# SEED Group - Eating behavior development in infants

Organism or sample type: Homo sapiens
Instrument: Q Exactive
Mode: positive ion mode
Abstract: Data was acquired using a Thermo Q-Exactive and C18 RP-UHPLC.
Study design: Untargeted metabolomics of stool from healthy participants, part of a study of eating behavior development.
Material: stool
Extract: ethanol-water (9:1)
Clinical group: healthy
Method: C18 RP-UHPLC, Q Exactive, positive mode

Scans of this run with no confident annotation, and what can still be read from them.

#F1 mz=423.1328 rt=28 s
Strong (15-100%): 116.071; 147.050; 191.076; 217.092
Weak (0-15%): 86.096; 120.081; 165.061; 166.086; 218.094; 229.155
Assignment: Ion formula probably C18H23N4O6S+. This ion alone may not settle the call. (p = 0.58)

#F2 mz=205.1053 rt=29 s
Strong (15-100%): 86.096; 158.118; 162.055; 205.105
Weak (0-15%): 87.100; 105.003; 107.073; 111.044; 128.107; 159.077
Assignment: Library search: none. Formula: undetermined. Small ions: 159.077 C6H11N2O3+, 128.107 C7H14NO+, 86.096 C5H12N+. Often a marker: 86.096 (leucine or isoleucine immonium); isomers are possible.

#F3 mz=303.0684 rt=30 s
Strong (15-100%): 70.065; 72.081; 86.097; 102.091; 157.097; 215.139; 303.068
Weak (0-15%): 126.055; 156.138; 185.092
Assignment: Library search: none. Formula: undetermined. Small ions: 102.091 C5H12NO+, 86.097 C5H12N+, 72.081 C4H10N+, 70.065 C4H8N+. Often a marker: 86.097 (leucine or isoleucine immonium), 70.065 (proline immonium); isomers are possible.

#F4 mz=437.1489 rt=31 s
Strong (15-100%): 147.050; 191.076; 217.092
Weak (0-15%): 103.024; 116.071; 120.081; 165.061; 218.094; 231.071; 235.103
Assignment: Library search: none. Ranked ion formulas (unconfirmed): C19H25N4O6S+ (85% of fragment height). Small ions: 120.081 C8H10N+, 116.071 C5H10NO2+.

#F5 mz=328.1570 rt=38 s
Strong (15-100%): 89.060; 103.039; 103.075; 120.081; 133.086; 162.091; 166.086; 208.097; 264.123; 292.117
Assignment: Ion formula probably C16H26NO4S+. (p = 0.57)

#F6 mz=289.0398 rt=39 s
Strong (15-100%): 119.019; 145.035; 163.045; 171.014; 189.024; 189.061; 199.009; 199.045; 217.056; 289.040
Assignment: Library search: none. Formula: undetermined.

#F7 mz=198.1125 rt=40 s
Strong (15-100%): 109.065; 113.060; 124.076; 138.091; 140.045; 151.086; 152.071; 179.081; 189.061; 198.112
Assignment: Ion formula C10H16NO3+; adduct and structure open.

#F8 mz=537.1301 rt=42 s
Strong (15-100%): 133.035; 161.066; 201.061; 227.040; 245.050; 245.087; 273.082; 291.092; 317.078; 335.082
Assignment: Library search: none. Formula: undetermined.

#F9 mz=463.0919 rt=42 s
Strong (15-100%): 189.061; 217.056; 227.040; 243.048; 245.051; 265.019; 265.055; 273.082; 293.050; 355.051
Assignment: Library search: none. Ranked ion formulas (unconfirmed): C19H19N4O8S+ (96% of fragment height).

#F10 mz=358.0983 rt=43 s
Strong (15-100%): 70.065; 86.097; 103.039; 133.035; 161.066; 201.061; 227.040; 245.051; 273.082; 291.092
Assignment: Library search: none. Formula: undetermined. Small ions: 103.039 C4H7O3+, 86.097 C5H12N+, 70.065 C4H8N+. Often a marker: 86.097 (leucine or isoleucine immonium), 70.065 (proline immonium); isomers are possible.

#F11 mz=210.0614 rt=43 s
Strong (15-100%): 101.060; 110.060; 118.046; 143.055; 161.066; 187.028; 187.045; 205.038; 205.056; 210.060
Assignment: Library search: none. Formula: undetermined.

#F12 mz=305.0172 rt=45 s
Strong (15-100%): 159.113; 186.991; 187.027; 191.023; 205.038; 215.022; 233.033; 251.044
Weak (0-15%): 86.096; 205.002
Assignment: Likely metal adduct ion. (p = 0.59)

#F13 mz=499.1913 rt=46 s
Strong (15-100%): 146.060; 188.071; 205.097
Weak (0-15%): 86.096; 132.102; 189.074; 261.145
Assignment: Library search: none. Ranked ion formulas (unconfirmed): C22H31N2O11+ (93% of fragment height).

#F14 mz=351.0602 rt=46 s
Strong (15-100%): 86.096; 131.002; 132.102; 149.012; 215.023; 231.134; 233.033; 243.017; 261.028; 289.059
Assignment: Likely metal adduct ion. (p = 0.55)

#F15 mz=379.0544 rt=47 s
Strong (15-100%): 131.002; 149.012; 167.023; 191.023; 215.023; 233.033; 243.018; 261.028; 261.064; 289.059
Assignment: Likely metal adduct ion. (p = 0.81)

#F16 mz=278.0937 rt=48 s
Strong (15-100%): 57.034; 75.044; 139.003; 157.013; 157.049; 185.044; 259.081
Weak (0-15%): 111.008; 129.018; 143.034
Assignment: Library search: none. Formula: undetermined. Small ions: 75.044 C3H7O2+, 57.034 C3H5O+.

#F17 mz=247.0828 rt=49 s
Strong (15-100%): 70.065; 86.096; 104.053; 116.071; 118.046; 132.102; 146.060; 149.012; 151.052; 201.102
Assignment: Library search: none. Formula: undetermined. Small ions: 132.102 C6H14NO2+, 116.071 C5H10NO2+, 86.096 C5H12N+, 70.065 C4H8N+. Often a marker: 86.096 (leucine or isoleucine immonium), 70.065 (proline immonium); isomers are possible.

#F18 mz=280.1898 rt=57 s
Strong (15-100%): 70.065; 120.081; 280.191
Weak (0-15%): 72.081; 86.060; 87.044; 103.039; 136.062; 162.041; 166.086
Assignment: Ion formula probably C16H26NO3+. (p = 0.83)

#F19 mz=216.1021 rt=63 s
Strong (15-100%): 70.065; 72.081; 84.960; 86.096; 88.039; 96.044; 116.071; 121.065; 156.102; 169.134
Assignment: Ion formula probably C13H14NO2+.

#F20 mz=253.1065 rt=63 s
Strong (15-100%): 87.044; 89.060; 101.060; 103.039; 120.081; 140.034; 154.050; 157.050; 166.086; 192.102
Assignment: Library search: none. Ranked ion formulas (unconfirmed): C7H18N4O4P+ (92% of fragment height). Small ions: 120.081 C8H10N+, 103.039 C4H7O3+, 101.060 C5H9O2+, 89.060 C4H9O2+, 87.044 C4H7O2+. Often a marker: 120.081 (phenylalanine immonium), 89.060 (polyethylene glycol unit); isomers are possible.

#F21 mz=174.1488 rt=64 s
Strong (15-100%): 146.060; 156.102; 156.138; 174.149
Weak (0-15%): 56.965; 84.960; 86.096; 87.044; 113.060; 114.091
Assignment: Ion formula C9H20NO2+; adduct and structure open.

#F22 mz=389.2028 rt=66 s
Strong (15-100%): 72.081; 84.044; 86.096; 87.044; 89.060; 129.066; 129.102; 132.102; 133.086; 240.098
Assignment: Likely formula C16H28N4O7 ([M+H]+, ion C16H29N4O7+). (p = 0.78)

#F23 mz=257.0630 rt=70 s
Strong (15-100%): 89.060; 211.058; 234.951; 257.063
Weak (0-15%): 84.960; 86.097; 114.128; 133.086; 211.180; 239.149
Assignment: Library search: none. Formula: undetermined. Mass differences fit CH2O2 to 211.058. Small ions: 89.060 C4H9O2+. Often a marker: 89.060 (polyethylene glycol unit); isomers are possible.

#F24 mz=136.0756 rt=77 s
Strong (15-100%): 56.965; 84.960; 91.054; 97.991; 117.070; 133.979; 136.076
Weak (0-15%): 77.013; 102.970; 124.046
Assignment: Ion formula C8H10NO+; adduct and structure open. Much of the strong signal is not assigned to this ion.

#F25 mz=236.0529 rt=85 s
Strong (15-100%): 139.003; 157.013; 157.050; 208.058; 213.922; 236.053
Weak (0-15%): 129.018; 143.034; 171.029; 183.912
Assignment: Ion formula probably C9H11NNaO5+. (p = 0.59)

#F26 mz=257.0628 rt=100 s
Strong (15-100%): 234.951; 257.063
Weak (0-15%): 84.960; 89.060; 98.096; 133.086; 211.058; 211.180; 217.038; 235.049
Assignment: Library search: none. Formula: undetermined. Mass differences fit CH2O2 to 211.058. Small ions: 89.060 C4H9O2+. Often a marker: 89.060 (polyethylene glycol unit); isomers are possible.

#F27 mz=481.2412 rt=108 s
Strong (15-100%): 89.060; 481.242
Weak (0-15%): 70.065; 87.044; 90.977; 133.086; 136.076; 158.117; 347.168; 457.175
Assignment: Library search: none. Formula: undetermined. Small ions: 136.076 C8H10NO+, 89.060 C4H9O2+, 87.044 C4H7O2+, 70.065 C4H8N+. Often a marker: 136.076 (tyrosine immonium), 89.060 (polyethylene glycol unit), 70.065 (proline immonium); isomers are possible.

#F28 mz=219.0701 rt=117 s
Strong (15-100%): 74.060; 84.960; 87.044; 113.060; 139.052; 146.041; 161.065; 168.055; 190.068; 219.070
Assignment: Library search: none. Formula: undetermined. Small ions: 113.060 C6H9O2+, 87.044 C4H7O2+.

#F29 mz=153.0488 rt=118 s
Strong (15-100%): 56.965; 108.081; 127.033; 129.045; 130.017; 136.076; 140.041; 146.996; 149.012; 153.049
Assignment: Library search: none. Formula: undetermined.

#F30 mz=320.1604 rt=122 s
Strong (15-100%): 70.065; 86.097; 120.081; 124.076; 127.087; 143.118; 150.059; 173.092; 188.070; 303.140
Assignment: Ion formula probably C16H22N3O4+. A better scan would help confirm this. (p = 0.71).
Chance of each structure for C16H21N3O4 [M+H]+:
- Pro-Gly-Phe, O=C(CNC(=O)C1CCCN1)NC(Cc1ccccc1)C(=O)O: 0.09
- Phe-Pro-Gly, NC(Cc1ccccc1)C(=O)N1CCCC1C(=O)NCC(=O)O: 0.05
- Gly-Pro-Phe, NCC(=O)N1CCCC1C(=O)NC(Cc1ccccc1)C(=O)O: 0.04
- other: 0.82

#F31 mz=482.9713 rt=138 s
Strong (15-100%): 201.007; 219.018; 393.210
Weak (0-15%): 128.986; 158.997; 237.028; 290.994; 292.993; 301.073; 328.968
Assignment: Likely metal adduct ion. (p = 0.55)

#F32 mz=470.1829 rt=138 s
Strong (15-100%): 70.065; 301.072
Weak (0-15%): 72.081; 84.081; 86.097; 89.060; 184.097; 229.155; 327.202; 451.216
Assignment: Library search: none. Formula: undetermined. Small ions: 89.060 C4H9O2+, 86.097 C5H12N+, 84.081 C5H10N+, 72.081 C4H10N+, 70.065 C4H8N+. Often a marker: 70.065 (proline immonium); isomers are possible.

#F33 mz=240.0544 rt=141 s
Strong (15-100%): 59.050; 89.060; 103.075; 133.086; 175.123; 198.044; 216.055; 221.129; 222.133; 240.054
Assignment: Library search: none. Formula: undetermined. Mass differences fit C2H2O to 198.044. Small ions: 103.075 C5H11O2+, 89.060 C4H9O2+, 59.050 C3H7O+. Often a marker: 89.060 (polyethylene glycol unit); isomers are possible.

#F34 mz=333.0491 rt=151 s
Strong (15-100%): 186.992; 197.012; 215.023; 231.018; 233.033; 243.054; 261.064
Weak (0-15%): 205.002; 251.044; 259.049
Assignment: Likely metal adduct ion. (p = 0.62)
